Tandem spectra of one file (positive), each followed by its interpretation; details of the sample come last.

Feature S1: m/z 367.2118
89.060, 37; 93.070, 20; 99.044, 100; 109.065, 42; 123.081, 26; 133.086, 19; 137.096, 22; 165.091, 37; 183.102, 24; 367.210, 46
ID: Ion formula C20H31O6+; adduct and structure open. A better scan would help confirm this. (p = 0.91). RT 203 s.
Peak formulas, by exact mass: 89.060 C4H9O2+ | 93.070 C7H9+ | 99.044 C5H7O2+ | 109.065 C7H9O+ | 123.081 C8H11O+ | 137.096 C9H13O+ | 165.091 C10H13O2+ | 183.102 C10H15O3+ | 367.210 precursor

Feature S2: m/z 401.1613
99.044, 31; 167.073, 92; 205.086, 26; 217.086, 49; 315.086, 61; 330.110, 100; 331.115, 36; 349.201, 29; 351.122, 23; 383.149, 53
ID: Ion formula C22H25O7+; adduct and structure open. A better scan would help confirm this. (p = 0.98). RT 207 s.
Structure candidates for C22H26O8 [M+H-H2O]+, most likely first: syringaresinol, COc1cc(C2OCC3C(c4cc(OC)c(O)c(OC)c4)OCC23)cc(OC)c1O: 0.30 | something else: 0.70
Peak formulas, by exact mass: 99.044 C5H7O2+ | 205.086 C12H13O3+ | 217.086 C13H13O3+ | 315.086 C17H15O6+ loss of C5H10O | 330.110 C18H18O6+• | 351.122 C21H19O5+ loss of CH6O2 | 383.149 C22H23O6+ loss of H2O

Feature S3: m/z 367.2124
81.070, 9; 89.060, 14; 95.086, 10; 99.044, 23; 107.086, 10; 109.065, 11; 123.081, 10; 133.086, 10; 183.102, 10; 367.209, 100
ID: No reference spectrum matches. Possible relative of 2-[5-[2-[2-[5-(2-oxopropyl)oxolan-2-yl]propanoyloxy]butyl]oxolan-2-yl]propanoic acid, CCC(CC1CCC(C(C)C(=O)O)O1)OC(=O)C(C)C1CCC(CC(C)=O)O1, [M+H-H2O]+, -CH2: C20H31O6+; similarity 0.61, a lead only. Formula candidates: C20H31O6+ (91% of fragment height). Under C20H31O6+: fragment formulas: 183.102 C10H15O3+, 123.081 C8H11O+, 109.065 C7H9O+, 107.086 C8H11+, 99.044 C5H7O2+, 95.086 C7H11+, 89.060 C4H9O2+, 81.070 C6H9+. RT 211 s.

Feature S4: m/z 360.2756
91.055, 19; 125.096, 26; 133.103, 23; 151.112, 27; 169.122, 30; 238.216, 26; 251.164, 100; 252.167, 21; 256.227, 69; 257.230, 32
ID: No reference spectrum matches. Formula: undetermined. Small ions: 91.055 C7H7+. RT 215 s.

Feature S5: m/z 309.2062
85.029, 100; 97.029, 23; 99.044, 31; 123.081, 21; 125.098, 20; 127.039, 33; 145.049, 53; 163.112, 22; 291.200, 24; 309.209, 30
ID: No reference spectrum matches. Formula candidates: C18H29O4+ (74% of fragment height). Under C18H29O4+: fragments: 163.112 C11H15O+, 145.049 C6H9O4+, 127.039 C6H7O3+, 123.081 C8H11O+, 99.044 C5H7O2+, 97.029 C5H5O2+, 85.029 C4H5O2+. RT 215 s.

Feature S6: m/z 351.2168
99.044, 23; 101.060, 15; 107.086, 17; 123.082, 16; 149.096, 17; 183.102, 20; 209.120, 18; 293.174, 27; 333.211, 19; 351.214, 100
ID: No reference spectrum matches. Formula candidates: C20H31O5+ (61% of fragment height). Small ions: 107.086 C8H11+, 101.060 C5H9O2+, 99.044 C5H7O2+. RT 215 s.

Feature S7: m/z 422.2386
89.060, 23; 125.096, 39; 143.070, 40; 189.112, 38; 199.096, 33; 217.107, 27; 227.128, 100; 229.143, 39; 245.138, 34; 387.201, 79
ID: Best ion formula, uncertain: C19H36NO9+. RT 218 s.
Peak formulas, by exact mass: 89.060 C4H9O2+ | 125.096 C8H13O+ | 143.070 C7H11O3+ | 189.112 C9H17O4+ | 199.096 C10H15O4+ | 217.107 C10H17O5+ | 227.128 C12H19O4+ | 229.143 C12H21O4+ | 245.138 C12H21O5+ | 387.201 C19H31O8+ loss of H2O + NH3

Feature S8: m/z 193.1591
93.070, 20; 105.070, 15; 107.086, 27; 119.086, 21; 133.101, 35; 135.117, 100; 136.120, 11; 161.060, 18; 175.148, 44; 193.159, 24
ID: C13H21O+; most likely C13H20O as [M+H]+. No structure assigned. (p = 0.80). RT 218 s.
Structure candidates for C13H20O [M+H]+, most likely first: Ionone, CC(=O)C=CC1C(C)=CCCC1(C)C: 0.10 | 1-(3-methyl-6-prop-1-en-2-ylcyclohex-2-en-1-yl)propan-2-one, C=C(C)C1CCC(C)=CC1CC(C)=O: 0.05 | pseudoionone, CC(=O)C=CC=C(C)CCC=C(C)C: 0.04 | something else: 0.81
Peak formulas, by exact mass: 93.070 C7H9+ | 105.070 C8H9+ loss of C5H12O | 107.086 C8H11+ loss of C5H10O | 119.086 C9H11+ loss of C4H10O | 135.117 C10H15+ loss of C3H6O | 175.148 C13H19+ loss of H2O | 193.159 precursor

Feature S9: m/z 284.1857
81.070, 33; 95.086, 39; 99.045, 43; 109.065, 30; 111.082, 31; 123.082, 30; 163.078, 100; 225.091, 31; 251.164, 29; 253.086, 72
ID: C15H26NO4+; most likely C15H22O4 as [M+NH4]+. No structure assigned. RT 222 s.

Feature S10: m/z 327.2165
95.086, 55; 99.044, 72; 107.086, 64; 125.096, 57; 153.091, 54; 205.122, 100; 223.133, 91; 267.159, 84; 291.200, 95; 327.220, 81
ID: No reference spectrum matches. Formula: undetermined. Small ions: 107.086 C8H11+, 99.044 C5H7O2+, 95.086 C7H11+. RT 224 s.

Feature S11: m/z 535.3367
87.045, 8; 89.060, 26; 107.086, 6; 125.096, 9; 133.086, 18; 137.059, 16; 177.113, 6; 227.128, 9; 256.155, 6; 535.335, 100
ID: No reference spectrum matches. Formula candidates: C29H47N2O7+ (96% of fragment height). Small ions: 107.086 C8H11+, 89.060 C4H9O2+, 87.045 C4H7O2+. RT 224 s.

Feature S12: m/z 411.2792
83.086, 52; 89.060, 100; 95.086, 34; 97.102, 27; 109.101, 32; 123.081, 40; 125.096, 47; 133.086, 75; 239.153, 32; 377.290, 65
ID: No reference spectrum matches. Formula: undetermined. Small ions: 109.101 C8H13+, 97.102 C7H13+, 95.086 C7H11+, 89.060 C4H9O2+, 83.086 C6H11+. RT 225 s.

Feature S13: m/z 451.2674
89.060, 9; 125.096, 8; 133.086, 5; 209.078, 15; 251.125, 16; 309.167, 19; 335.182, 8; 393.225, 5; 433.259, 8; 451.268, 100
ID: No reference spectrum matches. Formula candidates: C23H40NaO7+ (92% of fragment height). Neutral losses: H2O to 433.259. Small ions: 125.096 C8H13O+, 89.060 C4H9O2+. RT 225 s.

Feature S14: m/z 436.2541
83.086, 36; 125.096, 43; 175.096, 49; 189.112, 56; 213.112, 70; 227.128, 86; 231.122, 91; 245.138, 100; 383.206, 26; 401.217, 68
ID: Best ion formula, uncertain: C20H38NO9+. RT 226 s.
Peak formulas, by exact mass: 83.086 C6H11+ | 125.096 C8H13O+ | 175.096 C8H15O4+ | 189.112 C9H17O4+ | 213.112 C11H17O4+ | 227.128 C12H19O4+ | 231.122 C11H19O5+ | 245.138 C12H21O5+ | 383.206 C20H31O7+ loss of 2 H2O + NH3 | 401.217 C20H33O8+ loss of H2O + NH3

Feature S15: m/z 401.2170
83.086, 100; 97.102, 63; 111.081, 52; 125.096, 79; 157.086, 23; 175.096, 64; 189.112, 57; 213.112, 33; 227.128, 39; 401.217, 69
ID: Best ion formula, uncertain: C20H33O8+. (p = 0.70). RT 227 s.
Peak formulas, by exact mass: 83.086 C6H11+ | 97.102 C7H13+ | 111.081 C7H11O+ | 125.096 C8H13O+ | 157.086 C8H13O3+ | 175.096 C8H15O4+ | 189.112 C9H17O4+ | 213.112 C11H17O4+ | 227.128 C12H19O4+ | 401.217 precursor

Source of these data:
Listed for the study as a whole: Homo sapiens, environmental samples
MS platform: Orbitrap (Q-Exactive)
Study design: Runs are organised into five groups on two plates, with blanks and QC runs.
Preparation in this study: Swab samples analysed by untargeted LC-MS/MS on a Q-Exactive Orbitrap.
Material: swab
